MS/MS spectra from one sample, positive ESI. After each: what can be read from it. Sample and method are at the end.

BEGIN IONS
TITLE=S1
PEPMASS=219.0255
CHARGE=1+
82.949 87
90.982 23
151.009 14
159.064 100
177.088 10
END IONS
Reads as inorganic or metal-containing ion. This scan alone may not settle the call. Eluted at 1.8 min.

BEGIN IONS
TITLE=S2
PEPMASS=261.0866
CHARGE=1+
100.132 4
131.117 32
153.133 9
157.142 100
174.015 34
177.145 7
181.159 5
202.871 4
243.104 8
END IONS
Composition C8H18N2NaO4S+; not identified further. This scan alone may not settle the call. Much of the strong signal is not assigned to this ion. Eluted at 1.8 min.

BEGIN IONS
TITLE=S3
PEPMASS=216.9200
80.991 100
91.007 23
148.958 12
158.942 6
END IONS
Reads as inorganic or metal-containing ion. This scan alone may not settle the call. Eluted at 1.8 min.

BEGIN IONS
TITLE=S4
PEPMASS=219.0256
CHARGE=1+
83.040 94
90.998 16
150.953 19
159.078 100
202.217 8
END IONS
Reads as inorganic or metal-containing ion. This scan alone may not settle the call. Eluted at 1.8 min.

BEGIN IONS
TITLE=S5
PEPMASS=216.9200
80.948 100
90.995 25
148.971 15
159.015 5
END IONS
Reads as inorganic or metal-containing ion. Eluted at 1.8 min.

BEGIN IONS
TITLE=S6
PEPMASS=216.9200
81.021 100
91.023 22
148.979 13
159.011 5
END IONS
Reads as inorganic or metal-containing ion. This scan alone may not settle the call. Eluted at 1.8 min.

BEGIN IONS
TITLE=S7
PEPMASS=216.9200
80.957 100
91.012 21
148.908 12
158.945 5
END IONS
Reads as inorganic or metal-containing ion. Eluted at 1.8 min.

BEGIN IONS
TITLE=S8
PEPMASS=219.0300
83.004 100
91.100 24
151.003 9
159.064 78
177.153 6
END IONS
Reads as inorganic or metal-containing ion. This scan alone may not settle the call. Eluted at 1.8 min.

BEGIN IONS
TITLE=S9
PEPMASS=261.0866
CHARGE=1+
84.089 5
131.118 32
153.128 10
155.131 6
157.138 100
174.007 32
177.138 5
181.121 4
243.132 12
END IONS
Composition C8H18N2NaO4S+; not identified further. This scan alone may not settle the call. Much of the strong signal is not assigned to this ion. Eluted at 1.8 min.

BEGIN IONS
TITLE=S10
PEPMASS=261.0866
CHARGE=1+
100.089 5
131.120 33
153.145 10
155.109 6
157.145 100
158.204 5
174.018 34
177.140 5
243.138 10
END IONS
Composition C8H18N2NaO4S+; not identified further. This scan alone may not settle the call. Much of the strong signal is not assigned to this ion. Eluted at 1.8 min.

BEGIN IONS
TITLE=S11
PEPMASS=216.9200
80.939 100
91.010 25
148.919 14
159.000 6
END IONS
Reads as inorganic or metal-containing ion. This scan alone may not settle the call. Eluted at 1.7 min.

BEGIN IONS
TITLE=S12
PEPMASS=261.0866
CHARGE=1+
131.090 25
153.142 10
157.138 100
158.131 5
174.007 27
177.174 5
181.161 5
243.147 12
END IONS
Composition C8H18N2NaO4S+; not identified further. This scan alone may not settle the call. Much of the strong signal is not assigned to this ion. Eluted at 1.8 min.

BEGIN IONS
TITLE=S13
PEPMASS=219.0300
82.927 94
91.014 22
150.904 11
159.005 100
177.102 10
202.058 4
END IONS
Reads as inorganic or metal-containing ion. This scan alone may not settle the call. Eluted at 1.8 min.

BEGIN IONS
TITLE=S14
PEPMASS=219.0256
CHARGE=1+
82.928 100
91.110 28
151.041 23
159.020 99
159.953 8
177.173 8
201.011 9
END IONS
Reads as inorganic or metal-containing ion. This scan alone may not settle the call. Eluted at 1.8 min.

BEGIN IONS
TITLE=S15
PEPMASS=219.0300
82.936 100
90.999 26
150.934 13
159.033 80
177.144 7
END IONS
Reads as inorganic or metal-containing ion. This scan alone may not settle the call. Eluted at 1.8 min.

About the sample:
Species: Homo sapiens
MS platform: LTQ Orbitrap Velos (Thermo Scientific)
Material: maternal plasma
Title: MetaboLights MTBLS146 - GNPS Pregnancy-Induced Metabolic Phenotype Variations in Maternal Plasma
